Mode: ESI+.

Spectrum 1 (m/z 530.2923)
530.2928 : 999 (precursor) | 528.2849 : 99 | 528.2274 : 49 | 527.2869 : 29 | 513.2623 : 34 (C22H37N6O8+ (NH3 lost)) | 384.2225 : 46
331.1617 : 38 (C13H23N4O6+ (C9H17N3O2 lost)) | 318.1323 : 31 (C12H20N3O7+) | 289.1495 : 25 | 271.1458 : 45 | 270.1818 : 37 | 262.1248 : 45
261.1198 : 160 (C9H17N4O5+) | 245.1306 : 36 | 244.1632 : 40 (C11H22N3O3+) | 244.1296 : 420 | 244.0947 : 160 | 243.1097 : 25
230.1163 : 25 | 227.1023 : 33 | 227.0672 : 67 | 226.1201 : 40 | 226.0796 : 25 | 214.1178 : 36 (C9H16N3O3+)
202.0773 : 42 | 183.1135 : 37 (C9H15N2O2+) | 171.1110 : 63 | 147.0756 : 31 (C5H11N2O3+)
Identity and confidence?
[M+H]+ of C22H39N7O8; a weak lead is CCC(C)C(N)C(=O)NCC(=O)NC(C(=O)NC(CC(N)=O)C(=O)NC(CCC(N)=O)C(=O)O)C(C)C or something close to it. Class: Polypeptides. This scan alone may not settle the call. Eluted at 1.8 min.
Chance of each structure for C22H39N7O8 [M+H]+: CCC(C)C(N)C(=O)NCC(=O)NC(C(=O)NC(CC(N)=O)C(=O)NC(CCC(N)=O)C(=O)O)C(C)C: 0.16; CC(C)CC(N)C(=O)NCC(=O)NC(C(=O)NC(CC(N)=O)C(=O)NC(CCC(N)=O)C(=O)O)C(C)C (in silico): 0.03; not listed: 0.81

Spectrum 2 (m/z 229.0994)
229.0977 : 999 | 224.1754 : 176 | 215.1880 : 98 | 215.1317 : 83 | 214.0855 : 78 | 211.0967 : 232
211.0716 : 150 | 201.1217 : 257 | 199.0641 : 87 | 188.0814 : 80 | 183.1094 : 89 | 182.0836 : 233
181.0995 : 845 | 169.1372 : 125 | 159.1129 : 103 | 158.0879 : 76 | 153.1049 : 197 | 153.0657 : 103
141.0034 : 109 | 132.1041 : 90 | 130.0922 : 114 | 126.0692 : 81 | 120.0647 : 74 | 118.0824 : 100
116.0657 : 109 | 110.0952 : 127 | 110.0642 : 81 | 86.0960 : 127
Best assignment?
Composition C10H17N2O2S+; not identified further. This scan alone may not settle the call. Eluted at 2.2 min.

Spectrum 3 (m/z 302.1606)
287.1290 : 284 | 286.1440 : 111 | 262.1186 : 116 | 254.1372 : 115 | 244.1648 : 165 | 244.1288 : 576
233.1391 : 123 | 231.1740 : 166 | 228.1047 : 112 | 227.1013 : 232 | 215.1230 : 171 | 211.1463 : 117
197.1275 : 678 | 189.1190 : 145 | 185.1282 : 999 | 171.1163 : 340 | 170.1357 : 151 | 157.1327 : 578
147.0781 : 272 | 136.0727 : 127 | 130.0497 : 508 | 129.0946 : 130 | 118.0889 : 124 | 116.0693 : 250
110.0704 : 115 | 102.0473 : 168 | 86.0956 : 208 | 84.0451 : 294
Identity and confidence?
Fragments with one fitting formula: 116.0693 C5H10NO2+, 86.0956 C5H12N+, 84.0451 C4H6NO+. Often a marker: 86.0956 (leucine or isoleucine immonium), 84.0451 (glutamate or glutamine fragment); isomers are possible. No formula scored well. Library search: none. Eluted at 2.2 min.

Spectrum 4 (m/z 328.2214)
328.2220 : 183 (precursor) | 244.1627 : 35 | 214.1621 : 98 | 213.1584 : 817 (C11H21N2O2+ (C5H9NO2 lost)) | 211.1433 : 30 | 203.0839 : 48
186.1670 : 64 | 185.1636 : 513 (C10H21N2O+ (C6H9NO3 lost)) | 117.0739 : 62 | 116.0703 : 999 (C5H10NO2+) | 86.0966 : 61 (C5H12N+)
Identity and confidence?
[M+H]+ of C16H29N3O4; a weak lead is Ile-Val-Pro, CCC(C)C(N)C(=O)NC(C(=O)N1CCCC1C(=O)O)C(C)C or something close to it. Class: Carboxylic acids and derivatives. Eluted at 2.0 min.
Chance of each structure for C16H29N3O4 [M+H]+: Val-Leu-Pro, CC(C)CC(NC(=O)C(N)C(C)C)C(=O)N1CCCC1C(=O)O: 0.29; Val-Ile-Pro, CCC(C)C(NC(=O)C(N)C(C)C)C(=O)N1CCCC1C(=O)O: 0.14; Ile-Val-Pro, CCC(C)C(N)C(=O)NC(C(=O)N1CCCC1C(=O)O)C(C)C: 0.06; Leu-Val-Pro, CC(C)CC(N)C(=O)NC(C(=O)N1CCCC1C(=O)O)C(C)C: 0.05; not listed: 0.46

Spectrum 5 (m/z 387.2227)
387.2207 : 425 (precursor) | 385.2353 : 82 | 371.2253 : 48 | 369.2150 : 53 (C17H29N4O5+ (H2O lost)) | 314.2014 : 90 | 273.1613 : 78
272.1588 : 356 (C12H22N3O4+ (C5H9NO2 lost)) | 270.1819 : 226 (C13H24N3O3+ (C4H7NO3 lost)) | 233.1472 : 92 (C10H21N2O4+ (C7H10N2O2 lost)) | 230.1583 : 155 | 229.1534 : 999 (C11H21N2O3+ (C6H10N2O3 lost)) | 227.1365 : 43
227.1017 : 60 (C10H15N2O4+ (C7H16N2O2 lost)) | 215.1400 : 426 (C10H19N2O3+ (C7H12N2O3 lost)) | 201.1251 : 50 | 188.1117 : 90 | 187.1446 : 295 (C9H19N2O2+) | 187.1069 : 911 (C8H15N2O3+)
185.1302 : 51 | 183.1487 : 53 (C10H19N2O+) | 175.1065 : 165 (C7H15N2O3+) | 174.0938 : 43 | 173.1263 : 121 (C8H17N2O2+) | 173.0925 : 277 (C7H13N2O3+)
131.0829 : 55 (C5H11N2O2+) | 129.1024 : 88 (C6H13N2O+) | 116.0714 : 94 (C5H10NO2+) | 110.0740 : 44
What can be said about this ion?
C17H31N4O6+; most likely C17H30N4O6 as [M+H]+. No structure assigned. Eluted at 1.8 min.

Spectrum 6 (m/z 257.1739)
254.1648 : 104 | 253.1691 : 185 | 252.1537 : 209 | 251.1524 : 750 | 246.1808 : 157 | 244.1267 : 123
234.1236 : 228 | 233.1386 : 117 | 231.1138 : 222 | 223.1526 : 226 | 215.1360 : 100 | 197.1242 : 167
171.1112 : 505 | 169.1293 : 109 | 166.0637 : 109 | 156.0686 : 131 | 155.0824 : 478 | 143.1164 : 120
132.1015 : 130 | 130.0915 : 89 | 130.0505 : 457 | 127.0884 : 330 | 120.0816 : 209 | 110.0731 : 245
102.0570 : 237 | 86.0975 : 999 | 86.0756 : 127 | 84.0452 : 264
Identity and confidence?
Fragments with one fitting formula: 86.0975 C5H12N+. Often a marker: 86.0975 (leucine or isoleucine immonium); isomers are possible. No formula scored well. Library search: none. Eluted at 1.8 min.

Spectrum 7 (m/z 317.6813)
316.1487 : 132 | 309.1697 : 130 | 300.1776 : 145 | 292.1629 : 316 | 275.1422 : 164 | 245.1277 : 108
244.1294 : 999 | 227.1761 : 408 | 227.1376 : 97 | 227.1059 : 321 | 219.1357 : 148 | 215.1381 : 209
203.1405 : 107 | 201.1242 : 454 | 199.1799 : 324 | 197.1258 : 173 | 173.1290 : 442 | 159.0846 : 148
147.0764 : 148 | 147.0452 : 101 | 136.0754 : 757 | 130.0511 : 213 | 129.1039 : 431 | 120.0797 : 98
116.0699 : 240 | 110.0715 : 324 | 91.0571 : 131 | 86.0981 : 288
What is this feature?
Fragments with one fitting formula: 116.0699 C5H10NO2+, 86.0981 C5H12N+. Often a marker: 86.0981 (leucine or isoleucine immonium); isomers are possible. No formula scored well. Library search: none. Eluted at 1.8 min.

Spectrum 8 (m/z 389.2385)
389.2381 : 449 (precursor) | 387.2202 : 270 | 372.2200 : 83 | 371.2297 : 221 (C17H31N4O5+ (H2O lost)) | 276.1507 : 90 | 272.1642 : 109
270.1776 : 277 | 257.1525 : 83 | 245.1268 : 172 | 244.1263 : 571 (C10H18N3O4+ (C7H15NO2 lost)) | 233.1434 : 138 | 230.1580 : 273
229.1548 : 999 (C11H21N2O3+ (C6H12N2O3 lost)) | 227.1029 : 88 (C10H15N2O4+ (C7H18N2O2 lost)) | 219.1314 : 103 (C9H19N2O4+ (C8H14N2O2 lost)) | 217.1180 : 404 (C9H17N2O4+ (C8H16N2O2 lost)) | 215.1400 : 216 (C10H19N2O3+ (C7H14N2O3 lost)) | 201.1251 : 130
198.1306 : 118 | 197.1263 : 137 | 187.1523 : 94 | 175.1079 : 106 (C7H15N2O3+) | 173.1276 : 121 (C8H17N2O2+) | 171.1113 : 183 (C8H15N2O2+)
130.0897 : 164 | 129.1049 : 138 | 120.0801 : 88 (C8H10N+) | 86.0944 : 125 (C5H12N+)
What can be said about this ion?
C17H33N4O6+; most likely C17H32N4O6 as [M+H]+. No structure assigned. Eluted at 2.0 min.

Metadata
Species: Staphylococcus epidermidis
Mass spectrometer: maXis
Preparation in this study: Cultures in Tryptic Soy Broth, freeze-thawed to lyse cells, supernatant cleaned with Phree phospholipid removal plate using methanol, dried, resuspended in methanol with internal standard; LC-MS/MS on maXis qTOF.
Material: bacterial culture supernatant extract
Medium: Tryptic Soy Broth
Extract: methanol
Setting: healthy human skin isolate
Study: Staphylococcus healthy skin isolates
